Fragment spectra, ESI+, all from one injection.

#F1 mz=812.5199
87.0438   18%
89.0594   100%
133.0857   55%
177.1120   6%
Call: C36H78NO18+; most likely C36H74O18 as [M+NH4]+. No structure assigned. Likely class: Organooxygen compounds. Elutes at 495 s.
Peak formulas, by exact mass: 177.1120: C8H17O4+ | 133.0857: C6H13O3+ | 89.0594: C4H9O2+ | 87.0438: C4H7O2+
Ranked candidates for C36H74O18 [M+NH4]+: CCC(COCCOCCOCCOCCOCCO)(COCCOCCOCCOCCOCCO)COCCOCCOCCOCCOCCO 0.30 | CCC(COCCOCCOCCOCCO)(COCCOCCOCCOCCO)COCCOCCOCCOCCOCCOCCOCCO (in silico) 0.05 | CCC(CO)(COCCOCCOCCOCCOCCOCCOCCO)COCCOCCOCCOCCOCCOCCOCCOCCO (in silico) 0.04 | something else 0.61

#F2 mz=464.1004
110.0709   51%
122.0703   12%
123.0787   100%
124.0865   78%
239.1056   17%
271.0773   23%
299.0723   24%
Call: Low-mass fragments fit 124.0865 C6H10N3+, 110.0709 C5H8N3+. Often a marker: 110.0709 (histidine immonium); isomers are possible. No formula scored well. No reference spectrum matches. Elutes at 552 s.

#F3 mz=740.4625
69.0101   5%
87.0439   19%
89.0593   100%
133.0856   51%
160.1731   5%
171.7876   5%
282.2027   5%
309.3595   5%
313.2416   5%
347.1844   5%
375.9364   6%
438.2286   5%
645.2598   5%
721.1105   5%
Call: [M+NH4]+ of C32H66O17; best candidate, uncertain: HO-PEG16-OH, OCCOCCOCCOCCOCCOCCOCCOCCOCCOCCOCCOCCOCCOCCOCCOCCO. This scan alone may not settle the call. Elutes at 488 s.
Peak formulas, by exact mass: 347.1844: C20H27O5+ | 133.0856: C6H13O3+ | 89.0593: C4H9O2+ | 87.0439: C4H7O2+
Ranked candidates for C32H66O17 [M+NH4]+: HO-PEG16-OH, OCCOCCOCCOCCOCCOCCOCCOCCOCCOCCOCCOCCOCCOCCOCCOCCO 0.59 | something else 0.41

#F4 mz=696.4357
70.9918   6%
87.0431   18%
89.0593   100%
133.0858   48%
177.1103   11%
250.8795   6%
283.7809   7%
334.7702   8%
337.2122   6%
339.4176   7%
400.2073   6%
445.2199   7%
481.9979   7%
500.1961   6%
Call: Best ion formula, uncertain: C30H66NO16+. This ion alone may not settle the call. Elutes at 469 s.
Peak formulas, by exact mass: 133.0858: C6H13O3+ | 89.0593: C4H9O2+ | 87.0431: C4H7O2+

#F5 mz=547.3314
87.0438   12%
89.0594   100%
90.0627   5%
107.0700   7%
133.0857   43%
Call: Likely dodecaethylene glycol, OCCOCCOCCOCCOCCOCCOCCOCCOCCOCCOCCOCCO (C24H50O13, [M+H]+). Elutes at 413 s.
Peak formulas, by exact mass: 133.0857: C6H13O3+ (piece *CCOCCOCCO) | 107.0700: C4H11O3+ (piece *OCCOCCO) | 89.0594: C4H9O2+ (piece *CCOCCO) | 87.0438: C4H7O2+
Ranked candidates for C24H50O13 [M+H]+: dodecaethylene glycol, OCCOCCOCCOCCOCCOCCOCCOCCOCCOCCOCCOCCO 0.84 | something else 0.16

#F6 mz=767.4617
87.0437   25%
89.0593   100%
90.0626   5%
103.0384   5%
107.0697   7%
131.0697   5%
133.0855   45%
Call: Likely HO-PEG17-OH, OCCOCCOCCOCCOCCOCCOCCOCCOCCOCCOCCOCCOCCOCCOCCOCCOCCO (C34H70O18, [M+H]+). Elutes at 498 s.
Peak formulas, by exact mass: 133.0855: C6H13O3+ (piece *CCOCCOCCO) | 131.0697: C6H11O3+ | 107.0697: C4H11O3+ (piece *OCCOCCO) | 103.0384: C4H7O3+ | 89.0593: C4H9O2+ (piece *CCOCCO) | 87.0437: C4H7O2+
Ranked candidates for C34H70O18 [M+H]+: HO-PEG17-OH, OCCOCCOCCOCCOCCOCCOCCOCCOCCOCCOCCOCCOCCOCCOCCOCCOCCO 0.79 | something else 0.21

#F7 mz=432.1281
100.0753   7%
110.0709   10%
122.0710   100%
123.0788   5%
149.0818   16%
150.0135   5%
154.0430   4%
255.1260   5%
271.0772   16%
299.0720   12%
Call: Low-mass fragments fit 149.0818 C7H9N4+, 122.0710 C6H8N3+, 110.0709 C5H8N3+, 100.0753 C5H10NO+. No formula scored well. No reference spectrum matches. Elutes at 488 s.

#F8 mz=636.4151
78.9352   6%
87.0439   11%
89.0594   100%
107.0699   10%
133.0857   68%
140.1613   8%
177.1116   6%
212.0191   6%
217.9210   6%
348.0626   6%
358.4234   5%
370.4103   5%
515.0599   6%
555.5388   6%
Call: C28H62NO14+; most likely C28H58O14 as [M+NH4]+. No structure assigned. Elutes at 433 s.
Peak formulas, by exact mass: 212.0191: C8H6NO6+ | 177.1116: C8H17O4+ | 133.0857: C6H13O3+ | 107.0699: C4H11O3+ | 89.0594: C4H9O2+ | 87.0439: C4H7O2+
Ranked candidates for C28H58O14 [M+NH4]+: CCOCCOCCOCCOCCOCCOCCOCCOCCOCCOCCOCCOCCOCCO 0.19 | OCCOCCOCCOCCOCCOCCOCCCCOCCOCCOCCOCCOCCOCCO (in silico) 0.13 | something else 0.68

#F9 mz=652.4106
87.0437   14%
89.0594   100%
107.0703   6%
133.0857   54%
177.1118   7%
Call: Likely HO-PEG14-OH, OCCOCCOCCOCCOCCOCCOCCOCCOCCOCCOCCOCCOCCOCCO (C28H58O15, [M+NH4]+). Elutes at 442 s.
Peak formulas, by exact mass: 177.1118: C8H17O4+ (piece *CCOCCOCCOCCO) | 133.0857: C6H13O3+ (piece *CCOCCOCCO) | 107.0703: C4H11O3+ (piece *OCCOCCO) | 89.0594: C4H9O2+ (piece *CCOCCO) | 87.0437: C4H7O2+
Ranked candidates for C28H58O15 [M+NH4]+: HO-PEG14-OH, OCCOCCOCCOCCOCCOCCOCCOCCOCCOCCOCCOCCOCCOCCO 0.84 | something else 0.16

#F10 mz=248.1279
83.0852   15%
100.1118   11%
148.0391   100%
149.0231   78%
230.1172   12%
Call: Likely 2-(cyclohexylcarbamoyl)benzoic acid, O=C(O)c1ccccc1C(=O)NC1CCCCC1 (C14H17NO3, [M+H]+). Likely class: Benzene and substituted derivatives. Elutes at 549 s.
Peak formulas, by exact mass: 230.1172: C14H16NO2+ loss of H2O | 149.0231: C8H5O3+ (piece *C(=O)c1ccccc1C(=O)O) | 148.0391: C8H6NO2+ loss of C6H12O | 100.1118: C6H14N+ (piece *NC1CCCCC1) | 83.0852: C6H11+ (piece *C1CCCCC1)
Ranked candidates for C14H17NO3 [M+H]+: 2-(cyclohexylcarbamoyl)benzoic acid, O=C(O)c1ccccc1C(=O)NC1CCCCC1 0.76 | something else 0.24

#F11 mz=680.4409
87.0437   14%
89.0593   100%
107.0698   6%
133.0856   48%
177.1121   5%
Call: C30H66NO15+; most likely C30H62O15 as [M+NH4]+. No structure assigned. Likely class: Organooxygen compounds. Elutes at 452 s.
Peak formulas, by exact mass: 177.1121: C8H17O4+ | 133.0856: C6H13O3+ | 107.0698: C4H11O3+ | 89.0593: C4H9O2+ | 87.0437: C4H7O2+
Ranked candidates for C30H62O15 [M+NH4]+: CCOCCOCCOCCOCCOCCOCCOCCOCCOCCOCCOCCOCCOCCOCCO 0.43 | OCCOCCOCCOCCOCCOCCOCCCCOCCOCCOCCOCCOCCOCCOCCO 0.17 | something else 0.40

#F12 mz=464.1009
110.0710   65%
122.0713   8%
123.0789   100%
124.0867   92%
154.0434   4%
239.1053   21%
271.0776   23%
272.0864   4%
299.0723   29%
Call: Low-mass fragments fit 124.0867 C6H10N3+, 122.0713 C6H8N3+, 110.0710 C5H8N3+. Often a marker: 110.0710 (histidine immonium); isomers are possible. No formula scored well. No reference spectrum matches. Elutes at 544 s.

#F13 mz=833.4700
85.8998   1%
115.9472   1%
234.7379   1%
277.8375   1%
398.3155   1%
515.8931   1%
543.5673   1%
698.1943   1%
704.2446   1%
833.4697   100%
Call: Best ion formula, uncertain: C36H74NaO19+. This ion alone may not settle the call. Elutes at 509 s.

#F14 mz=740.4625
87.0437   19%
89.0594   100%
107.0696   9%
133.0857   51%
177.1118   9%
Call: Likely HO-PEG16-OH, OCCOCCOCCOCCOCCOCCOCCOCCOCCOCCOCCOCCOCCOCCOCCOCCO (C32H66O17, [M+NH4]+). Elutes at 478 s.
Peak formulas, by exact mass: 177.1118: C8H17O4+ (piece *CCOCCOCCOCCO) | 133.0857: C6H13O3+ (piece *CCOCCOCCO) | 107.0696: C4H11O3+ (piece *OCCOCCO) | 89.0594: C4H9O2+ (piece *CCOCCO) | 87.0437: C4H7O2+
Ranked candidates for C32H66O17 [M+NH4]+: HO-PEG16-OH, OCCOCCOCCOCCOCCOCCOCCOCCOCCOCCOCCOCCOCCOCCOCCOCCO 0.83 | something else 0.17

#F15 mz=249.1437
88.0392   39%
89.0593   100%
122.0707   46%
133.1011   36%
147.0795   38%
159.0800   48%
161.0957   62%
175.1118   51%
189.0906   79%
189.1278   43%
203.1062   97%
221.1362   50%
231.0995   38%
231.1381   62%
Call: Best ion formula, uncertain: C10H21N2O5+. This scan alone may not settle the call. Elutes at 490 s.

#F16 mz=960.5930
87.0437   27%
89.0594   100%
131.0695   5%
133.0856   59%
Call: Likely OCCOCCOCCOCCOCCOCCOCCOCCOCCOCCOCCOCCOCCOCCOCCOCCOCCOCCOCCOCCOCCO (C42H86O22, [M+NH4]+). Elutes at 545 s.
Peak formulas, by exact mass: 133.0856: C6H13O3+ (piece *CCOCCOCCO) | 131.0695: C6H11O3+ | 89.0594: C4H9O2+ (piece *CCOCCO) | 87.0437: C4H7O2+
Ranked candidates for C42H86O22 [M+NH4]+: OCCOCCOCCOCCOCCOCCOCCOCCOCCOCCOCCOCCOCCOCCOCCOCCOCCOCCOCCOCCOCCO 0.76 | something else 0.24

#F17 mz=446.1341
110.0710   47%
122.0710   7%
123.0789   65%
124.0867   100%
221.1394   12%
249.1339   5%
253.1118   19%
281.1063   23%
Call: Low-mass fragments fit 124.0867 C6H10N3+, 122.0710 C6H8N3+, 110.0710 C5H8N3+. Often a marker: 110.0710 (histidine immonium); isomers are possible. No formula scored well. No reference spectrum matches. Elutes at 418 s.

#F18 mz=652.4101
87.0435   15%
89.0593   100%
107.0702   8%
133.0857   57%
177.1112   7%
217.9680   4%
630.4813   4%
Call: Likely HO-PEG14-OH, OCCOCCOCCOCCOCCOCCOCCOCCOCCOCCOCCOCCOCCOCCO (C28H58O15, [M+NH4]+). Likely class: Organooxygen compounds. Elutes at 450 s.
Peak formulas, by exact mass: 177.1112: C8H17O4+ (piece *CCOCCOCCOCCO) | 133.0857: C6H13O3+ (piece *CCOCCOCCO) | 107.0702: C4H11O3+ (piece *OCCOCCO) | 89.0593: C4H9O2+ (piece *CCOCCO) | 87.0435: C4H7O2+
Ranked candidates for C28H58O15 [M+NH4]+: HO-PEG14-OH, OCCOCCOCCOCCOCCOCCOCCOCCOCCOCCOCCOCCOCCOCCO 0.85 | something else 0.15

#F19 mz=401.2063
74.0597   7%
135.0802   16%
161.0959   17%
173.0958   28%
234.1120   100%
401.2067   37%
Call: C22H29N2O5+; most likely C22H28N2O5 as [M+H]+. No structure assigned. Elutes at 514 s.
Peak formulas, by exact mass: 401.2067: C22H29N2O5+ precursor | 234.1120: C13H16NO3+ loss of C9H13NO2 | 173.0958: C12H13O+ | 161.0959: C11H13O+ | 135.0802: C9H11O+ | 74.0597: C3H8NO+
Ranked candidates for C22H28N2O5 [M+H]+: CC(Cc1ccc(OCC2CNC(=O)O2)cc1)NCC(O)COc1ccccc1 (in silico) 0.20 | something else 0.80

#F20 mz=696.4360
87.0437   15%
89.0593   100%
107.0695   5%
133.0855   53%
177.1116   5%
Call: Likely HO-PEG15-OH, OCCOCCOCCOCCOCCOCCOCCOCCOCCOCCOCCOCCOCCOCCOCCO (C30H62O16, [M+NH4]+). Likely class: Organooxygen compounds. Elutes at 460 s.
Peak formulas, by exact mass: 177.1116: C8H17O4+ (piece *CCOCCOCCOCCO) | 133.0855: C6H13O3+ (piece *CCOCCOCCO) | 107.0695: C4H11O3+ (piece *OCCOCCO) | 89.0593: C4H9O2+ (piece *CCOCCO) | 87.0437: C4H7O2+
Ranked candidates for C30H62O16 [M+NH4]+: HO-PEG15-OH, OCCOCCOCCOCCOCCOCCOCCOCCOCCOCCOCCOCCOCCOCCOCCO 0.88 | something else 0.12

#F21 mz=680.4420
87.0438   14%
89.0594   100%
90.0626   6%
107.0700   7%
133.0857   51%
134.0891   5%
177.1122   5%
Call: C30H66NO15+; most likely C30H62O15 as [M+NH4]+. No structure assigned. Elutes at 442 s.
Peak formulas, by exact mass: 177.1122: C8H17O4+ | 133.0857: C6H13O3+ | 107.0700: C4H11O3+ | 89.0594: C4H9O2+ | 87.0438: C4H7O2+
Ranked candidates for C30H62O15 [M+NH4]+: CCOCCOCCOCCOCCOCCOCCOCCOCCOCCOCCOCCOCCOCCOCCO 0.43 | OCCOCCOCCOCCOCCOCCOCCCCOCCOCCOCCOCCOCCOCCOCCO 0.17 | something else 0.40

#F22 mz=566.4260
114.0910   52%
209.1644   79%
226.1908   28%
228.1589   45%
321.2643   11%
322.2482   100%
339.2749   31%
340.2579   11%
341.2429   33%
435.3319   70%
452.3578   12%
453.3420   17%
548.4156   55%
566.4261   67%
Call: [M+H]+ of C30H55N5O5; best candidate, uncertain: O=C1CCCCCNC(=O)CCCCCNC(=O)CCCCCNC(=O)CCCCCNC(=O)CCCCCN1. Elutes at 458 s.
Peak formulas, by exact mass: 566.4261: C30H56N5O5+ precursor | 548.4156: C30H54N5O4+ loss of H2O | 453.3420: C24H45N4O4+ loss of C6H11NO | 452.3578: C24H46N5O3+ loss of C6H10O2 | 435.3319: C24H43N4O3+ loss of C6H13NO2 | 341.2429: C18H33N2O4+ | 340.2579: C18H34N3O3+ | 339.2749: C18H35N4O2+ | 322.2482: C18H32N3O2+ | 321.2643: C18H33N4O+ | 228.1589: C12H22NO3+ | 226.1908: C12H24N3O+ | 209.1644: C12H21N2O+ | 114.0910: C6H12NO+
Ranked candidates for C30H55N5O5 [M+H]+: O=C1CCCCCNC(=O)CCCCCNC(=O)CCCCCNC(=O)CCCCCNC(=O)CCCCCN1 0.58 | something else 0.42

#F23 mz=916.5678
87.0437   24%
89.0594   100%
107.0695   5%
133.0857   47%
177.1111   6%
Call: Likely OCCOCCOCCOCCOCCOCCOCCOCCOCCOCCOCCOCCOCCOCCOCCOCCOCCOCCOCCOCCO (C40H82O21, [M+NH4]+). Elutes at 535 s.
Peak formulas, by exact mass: 177.1111: C8H17O4+ (piece *CCOCCOCCOCCO) | 133.0857: C6H13O3+ (piece *CCOCCOCCO) | 107.0695: C4H11O3+ (piece *OCCOCCO) | 89.0594: C4H9O2+ (piece *CCOCCO) | 87.0437: C4H7O2+
Ranked candidates for C40H82O21 [M+NH4]+: OCCOCCOCCOCCOCCOCCOCCOCCOCCOCCOCCOCCOCCOCCOCCOCCOCCOCCOCCOCCO 0.76 | something else 0.24

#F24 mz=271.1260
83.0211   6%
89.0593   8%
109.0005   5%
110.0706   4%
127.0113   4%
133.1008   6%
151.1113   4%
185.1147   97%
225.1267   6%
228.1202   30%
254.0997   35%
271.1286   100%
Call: Losses from the precursor: NH3 to 254.0997, HNCO to 228.1202. Ranked ion formulas (unconfirmed): C10H20N2NaO5+ 0.57. Top candidate: [M+Na]+ of C10H20N2O5. Assuming C10H20N2NaO5+: fragments: 254.0997 C10H17NNaO5+, 228.1202 C9H19NNaO4+, 185.1147 C8H18NaO3+, 133.1008 C10H13+, 127.0113 C2H4N2NaO3+, 109.0005 C2H2N2NaO2+, 89.0593 C4H9O2+. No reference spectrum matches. Elutes at 489 s.

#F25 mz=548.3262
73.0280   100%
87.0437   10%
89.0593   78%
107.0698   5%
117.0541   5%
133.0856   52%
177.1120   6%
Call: C23H50NO13+; most likely C23H46O13 as [M+NH4]+. No structure assigned. Elutes at 455 s.
Peak formulas, by exact mass: 177.1120: C8H17O4+ | 133.0856: C6H13O3+ | 117.0541: C5H9O3+ | 107.0698: C4H11O3+ | 89.0593: C4H9O2+ | 87.0437: C4H7O2+ | 73.0280: C3H5O2+
Ranked candidates for C23H46O13 [M+NH4]+: O=COCCOCCOCCOCCOCCOCCOCCOCCOCCOCCOCCO (in silico) 0.20 | something else 0.80

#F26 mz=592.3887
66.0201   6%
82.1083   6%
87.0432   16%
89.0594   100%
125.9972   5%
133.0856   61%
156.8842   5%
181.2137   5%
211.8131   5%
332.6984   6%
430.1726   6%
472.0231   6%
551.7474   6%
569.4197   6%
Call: C26H58NO13+; most likely C26H54O13 as [M+NH4]+. No structure assigned. This scan alone may not settle the call. Elutes at 413 s.
Peak formulas, by exact mass: 133.0856: C6H13O3+ | 89.0594: C4H9O2+ | 87.0432: C4H7O2+
Ranked candidates for C26H54O13 [M+NH4]+: CCOCCOCCOCCOCCOCCOCCOCCOCCOCCOCCOCCOCCO 0.30 | OCCOCCOCCOCCOCCOCCCCOCCOCCOCCOCCOCCOCCO 0.04 | something else 0.66

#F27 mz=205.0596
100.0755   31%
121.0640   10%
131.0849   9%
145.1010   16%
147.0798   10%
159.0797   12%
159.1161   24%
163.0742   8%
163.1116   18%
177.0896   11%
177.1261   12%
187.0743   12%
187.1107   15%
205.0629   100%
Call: No formula scored well. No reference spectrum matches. Elutes at 453 s.

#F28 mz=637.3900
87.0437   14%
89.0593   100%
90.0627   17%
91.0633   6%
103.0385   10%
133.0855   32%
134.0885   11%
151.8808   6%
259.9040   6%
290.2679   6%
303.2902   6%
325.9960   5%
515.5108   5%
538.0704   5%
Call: [M+H]+ of C28H58O15; best candidate, uncertain: HO-PEG14-OH, OCCOCCOCCOCCOCCOCCOCCOCCOCCOCCOCCOCCOCCOCCO. The selected precursor is its M+2 isotope peak. Elutes at 447 s.

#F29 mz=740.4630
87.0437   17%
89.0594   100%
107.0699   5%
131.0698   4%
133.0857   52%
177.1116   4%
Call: Likely HO-PEG16-OH, OCCOCCOCCOCCOCCOCCOCCOCCOCCOCCOCCOCCOCCOCCOCCOCCO (C32H66O17, [M+NH4]+). Elutes at 477 s.
Peak formulas, by exact mass: 177.1116: C8H17O4+ (piece *CCOCCOCCOCCO) | 133.0857: C6H13O3+ (piece *CCOCCOCCO) | 131.0698: C6H11O3+ | 107.0699: C4H11O3+ (piece *OCCOCCO) | 89.0594: C4H9O2+ (piece *CCOCCO) | 87.0437: C4H7O2+
Ranked candidates for C32H66O17 [M+NH4]+: HO-PEG16-OH, OCCOCCOCCOCCOCCOCCOCCOCCOCCOCCOCCOCCOCCOCCOCCOCCO 0.84 | something else 0.16

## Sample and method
Source given for the study: environmental samples
Mass spectrometer: Q Exactive
Preparation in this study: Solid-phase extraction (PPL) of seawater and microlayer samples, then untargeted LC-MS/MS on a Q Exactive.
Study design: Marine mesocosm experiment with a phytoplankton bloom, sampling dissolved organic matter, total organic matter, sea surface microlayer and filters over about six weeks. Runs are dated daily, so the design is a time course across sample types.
Sample: setting: seaspray mesocosm; material: sea surface microlayer; extract: solid-phase extraction (PPL)
Dataset: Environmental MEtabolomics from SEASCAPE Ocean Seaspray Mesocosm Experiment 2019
